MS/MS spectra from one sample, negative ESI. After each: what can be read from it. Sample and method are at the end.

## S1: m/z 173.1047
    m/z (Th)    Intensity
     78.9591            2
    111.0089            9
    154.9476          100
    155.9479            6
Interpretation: C6H13N4O2-; most likely C6H14N4O2 as [M-H]-. No structure assigned. Much of the strong signal is not assigned to this ion. It comes off at 5.8 min. Energy setting: 30.

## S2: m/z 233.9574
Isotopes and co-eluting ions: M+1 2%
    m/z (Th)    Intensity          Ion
     78.9590          100       O3P-
     96.9698            3
    135.9806           15  C2H3NO4P-
    136.9647           10   C2H2O5P-
    158.9254           30     HO6P2-
    174.9471           10
    202.0788           27
    203.0863           13
    214.9410            3
    215.9470           11 C2H4NO7P2-
    216.9032           15
    233.9574            9 C2H6NO8P2- (precursor)
Interpretation: Ion formula probably C2H6NO8P2-. Confidence 0.64. It comes off at 5.8 min. Energy setting: 30.
Candidates for C2H7NO8P2 [M-H]-, with the chance of each: [hydroxy(phosphonooxy)phosphoryl] 2-aminoacetate, NCC(=O)OP(=O)(O)OP(=O)(O)O 14%; acetamido phosphono hydrogen phosphate, CC(=O)NOP(=O)(O)OP(=O)(O)O 7%; not listed 79%

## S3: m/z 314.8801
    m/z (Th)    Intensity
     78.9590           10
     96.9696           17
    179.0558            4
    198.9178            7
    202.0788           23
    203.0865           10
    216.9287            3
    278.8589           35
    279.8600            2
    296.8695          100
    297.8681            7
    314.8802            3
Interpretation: Likely inorganic or metal-containing ion. Confidence 0.80. It comes off at 5.9 min. Energy setting: 30.

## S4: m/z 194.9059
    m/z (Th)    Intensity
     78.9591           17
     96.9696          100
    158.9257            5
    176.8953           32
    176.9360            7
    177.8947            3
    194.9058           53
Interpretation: Likely inorganic or metal-containing ion. Confidence 0.80. The spectrum may be mixed. It comes off at 5.9 min. Energy setting: 30.

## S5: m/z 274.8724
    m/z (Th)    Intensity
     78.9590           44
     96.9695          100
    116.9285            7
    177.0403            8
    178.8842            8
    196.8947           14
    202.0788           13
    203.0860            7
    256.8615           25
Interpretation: Likely inorganic or metal-containing ion. Confidence 0.80. The spectrum may be mixed. It comes off at 5.9 min. Energy setting: 30.

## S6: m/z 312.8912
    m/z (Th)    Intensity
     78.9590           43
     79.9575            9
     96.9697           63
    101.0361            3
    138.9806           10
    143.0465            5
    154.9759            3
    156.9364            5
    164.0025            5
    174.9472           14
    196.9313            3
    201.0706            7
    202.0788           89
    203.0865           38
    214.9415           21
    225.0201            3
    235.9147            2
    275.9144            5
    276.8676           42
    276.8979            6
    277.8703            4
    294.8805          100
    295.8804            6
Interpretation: Likely inorganic or metal-containing ion. Confidence 0.80. The spectrum may be mixed. It comes off at 5.9 min. Energy setting: 30.

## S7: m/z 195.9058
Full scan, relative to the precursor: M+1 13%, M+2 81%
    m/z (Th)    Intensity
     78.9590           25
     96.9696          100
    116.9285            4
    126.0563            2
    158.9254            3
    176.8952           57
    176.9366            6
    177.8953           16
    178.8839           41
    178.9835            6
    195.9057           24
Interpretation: Likely inorganic or metal-containing ion. Confidence 0.65. It comes off at 5.9 min. Energy setting: 30.

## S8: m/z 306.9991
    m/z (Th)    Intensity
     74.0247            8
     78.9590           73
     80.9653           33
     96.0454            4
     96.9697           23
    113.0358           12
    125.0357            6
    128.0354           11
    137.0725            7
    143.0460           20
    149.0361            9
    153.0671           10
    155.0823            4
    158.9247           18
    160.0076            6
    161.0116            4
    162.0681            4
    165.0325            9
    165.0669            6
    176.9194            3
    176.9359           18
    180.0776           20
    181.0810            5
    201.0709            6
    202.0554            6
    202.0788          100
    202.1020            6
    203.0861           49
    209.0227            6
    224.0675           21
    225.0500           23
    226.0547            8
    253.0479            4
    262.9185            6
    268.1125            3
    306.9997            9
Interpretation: Ion formula probably C6H13O10P2-. Much of the strong signal is not assigned to this ion. The spectrum may be mixed. It comes off at 5.9 min. Energy setting: 30.

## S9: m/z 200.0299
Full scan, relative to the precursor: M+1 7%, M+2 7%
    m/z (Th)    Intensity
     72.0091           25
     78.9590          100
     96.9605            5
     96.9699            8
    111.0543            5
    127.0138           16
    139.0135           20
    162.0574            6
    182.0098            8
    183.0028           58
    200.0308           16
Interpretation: [M-H]- of C9H10ClNO2; best candidate, uncertain: 2-Chloro-phenylalanine, NC(Cc1ccccc1Cl)C(=O)O. Class: Carboxylic acids and derivatives. What was isolated is the M+2 isotope of that ion. Confidence 0.60. It comes off at 5.9 min. Energy setting: 30.

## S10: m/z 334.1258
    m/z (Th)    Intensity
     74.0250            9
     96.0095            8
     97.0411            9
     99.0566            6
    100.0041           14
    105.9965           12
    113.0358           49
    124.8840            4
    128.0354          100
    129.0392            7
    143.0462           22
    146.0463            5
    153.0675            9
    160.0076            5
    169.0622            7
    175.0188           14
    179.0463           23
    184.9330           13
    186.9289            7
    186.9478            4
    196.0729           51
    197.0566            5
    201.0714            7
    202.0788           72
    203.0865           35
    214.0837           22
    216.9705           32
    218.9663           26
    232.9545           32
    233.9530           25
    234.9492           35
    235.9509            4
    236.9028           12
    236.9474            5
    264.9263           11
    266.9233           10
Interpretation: Small ions: 169.0622 C7H9N2O3-, 143.0462 C5H7N2O3-, 128.0354 C5H6NO3-, 113.0358 C4H5N2O2-, 100.0041 C3H2NO3-, 99.0566 C4H7N2O-, 97.0411 C4H5N2O-, 96.0095 C4H2NO2-, 74.0250 C2H4NO2-. The spectrum may be mixed. It comes off at 6.0 min. Energy setting: 30.

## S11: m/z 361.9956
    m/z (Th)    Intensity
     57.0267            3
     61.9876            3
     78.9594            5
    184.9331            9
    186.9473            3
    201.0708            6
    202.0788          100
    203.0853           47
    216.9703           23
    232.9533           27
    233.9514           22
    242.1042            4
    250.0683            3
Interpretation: Likely inorganic or metal-containing ion. Confidence 0.80. It comes off at 6.0 min. Energy setting: 30.

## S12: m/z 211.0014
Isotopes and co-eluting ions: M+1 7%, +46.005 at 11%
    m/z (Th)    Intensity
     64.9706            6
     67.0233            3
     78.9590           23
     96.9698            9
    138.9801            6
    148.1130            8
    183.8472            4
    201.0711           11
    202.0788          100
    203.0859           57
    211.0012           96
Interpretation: C5H8O7P-; most likely C5H9O7P as [M-H]-. No structure assigned. Much of the strong signal is not assigned to this ion. It comes off at 6.0 min. Energy setting: 30.

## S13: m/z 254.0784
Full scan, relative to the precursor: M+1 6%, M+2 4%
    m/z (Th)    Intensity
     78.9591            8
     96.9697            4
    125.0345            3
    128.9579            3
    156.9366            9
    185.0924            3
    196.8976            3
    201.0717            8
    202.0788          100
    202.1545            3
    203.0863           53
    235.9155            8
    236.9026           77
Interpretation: The ion is C10H12N3O5-. This ion alone may not settle the call. Much of the strong signal is not assigned to this ion. It comes off at 6.0 min. Energy setting: 30.

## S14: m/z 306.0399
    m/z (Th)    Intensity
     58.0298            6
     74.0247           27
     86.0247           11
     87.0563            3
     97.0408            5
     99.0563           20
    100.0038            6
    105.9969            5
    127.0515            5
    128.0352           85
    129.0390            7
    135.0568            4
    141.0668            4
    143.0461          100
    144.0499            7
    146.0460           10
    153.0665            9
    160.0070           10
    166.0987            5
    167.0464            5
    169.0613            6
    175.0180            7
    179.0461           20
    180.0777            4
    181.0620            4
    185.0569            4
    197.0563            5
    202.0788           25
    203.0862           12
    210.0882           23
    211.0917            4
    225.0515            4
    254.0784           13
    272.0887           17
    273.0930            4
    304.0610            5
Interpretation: Tentative formulas, best first: C9H12N3O7S- (score 0.53, explains 74%). Top candidate: [M-H]- of C9H13N3O7S. If C9H12N3O7S-: peaks explained: 210.0882 C9H12N3O3-, 197.0563 C8H9N2O4-, 185.0569 C7H9N2O4-, 181.0620 C8H9N2O3-, 179.0461 C8H7N2O3-, 175.0180 C5H7N2O3S-, 169.0613 C7H9N2O3-, 167.0464 C7H7N2O3-, 166.0987 C8H12N3O-, 160.0070 C5H6NO3S-, 153.0665 C7H9N2O2-, 146.0460 C5H8NO4-, 143.0461 C5H7N2O3-, 141.0668 C6H9N2O2-, 128.0352 C5H6NO3-, 127.0515 C5H7N2O2-, 105.9969 C2H4NO2S-, 100.0038 C3H2NO3-, 99.0563 C4H7N2O-, 97.0408 C4H5N2O-, 86.0247 C3H4NO2-, 74.0247 C2H4NO2-, 58.0298 C2H4NO-. The spectrum may be mixed. It comes off at 6.0 min. Energy setting: 30.

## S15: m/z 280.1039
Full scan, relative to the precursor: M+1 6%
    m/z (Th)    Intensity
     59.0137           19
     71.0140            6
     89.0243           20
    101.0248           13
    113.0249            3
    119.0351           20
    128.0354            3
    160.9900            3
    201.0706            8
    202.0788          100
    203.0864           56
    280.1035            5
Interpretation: Small ions: 119.0351 C4H7O4-, 101.0248 C4H5O3-, 89.0243 C3H5O3-, 71.0140 C3H3O2-, 59.0137 C2H3O2-. Possible markers: 89.0243 (lactate). It comes off at 6.0 min. Energy setting: 30.

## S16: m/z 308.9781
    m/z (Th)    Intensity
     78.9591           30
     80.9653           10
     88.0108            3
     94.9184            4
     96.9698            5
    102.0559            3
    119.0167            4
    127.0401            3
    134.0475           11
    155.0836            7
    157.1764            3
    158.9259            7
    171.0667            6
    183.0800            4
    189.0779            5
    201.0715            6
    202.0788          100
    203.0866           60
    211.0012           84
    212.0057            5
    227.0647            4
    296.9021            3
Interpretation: C5H11O11P2-; most likely C5H12O11P2 as [M-H]-. No structure assigned. Much of the strong signal is not assigned to this ion. The spectrum may be mixed. It comes off at 6.0 min. Energy setting: 30.

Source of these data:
MS platform: Thermo Orbitrap Exploris 120
Run details: run type: pooled QC; material: Tumor cells; chromatography: HILIC; ACQUITY UPLC BEH Amide (150 x 2.1 mm, 1.7 μm)
Data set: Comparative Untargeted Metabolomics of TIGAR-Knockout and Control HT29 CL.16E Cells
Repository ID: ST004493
